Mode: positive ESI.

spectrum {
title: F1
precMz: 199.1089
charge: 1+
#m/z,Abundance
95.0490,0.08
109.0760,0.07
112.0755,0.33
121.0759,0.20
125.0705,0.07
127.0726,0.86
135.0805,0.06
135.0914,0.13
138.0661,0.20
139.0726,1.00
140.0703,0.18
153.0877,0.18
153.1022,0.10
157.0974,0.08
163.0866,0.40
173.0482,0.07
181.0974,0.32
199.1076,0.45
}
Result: Neutral losses: H2O to 181.0974. By mass alone: 157.0974 C7H13N2O2+, 153.1022 C8H13N2O+, 140.0703 C7H10NO2+, 125.0705 C6H9N2O+, 121.0759 C7H9N2+, 112.0755 C6H10NO+, 109.0760 C6H9N2+, 95.0490 C6H7O+. Retention time: 0.5 min.

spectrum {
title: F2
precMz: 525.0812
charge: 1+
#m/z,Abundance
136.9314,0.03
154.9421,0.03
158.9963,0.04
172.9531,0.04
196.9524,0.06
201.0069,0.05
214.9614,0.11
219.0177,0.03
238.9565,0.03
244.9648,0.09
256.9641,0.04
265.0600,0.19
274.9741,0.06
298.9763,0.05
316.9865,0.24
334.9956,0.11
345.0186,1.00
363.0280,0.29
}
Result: Neutral losses: C6H10O5 to 363.0280, C6H12O6 to 345.0186. Retention time: 0.4 min.

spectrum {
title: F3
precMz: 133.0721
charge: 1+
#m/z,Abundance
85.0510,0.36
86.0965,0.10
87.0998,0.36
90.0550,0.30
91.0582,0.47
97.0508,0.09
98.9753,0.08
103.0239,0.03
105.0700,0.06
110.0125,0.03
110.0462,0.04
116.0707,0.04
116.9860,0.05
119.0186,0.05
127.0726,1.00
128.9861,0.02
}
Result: Best ion formula, uncertain: C3H9N4O2+. Another ion of the same compound would help confirm this. Some main peaks are unassigned, so the spectrum may be mixed. Retention time: 0.4 min.

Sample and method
Species named by the depositors: Homo sapiens
Instrument: Q Exactive
Extract: ethanol
Material: surface swab
Setting: house
Project: Homechem LCMS data
Keywords: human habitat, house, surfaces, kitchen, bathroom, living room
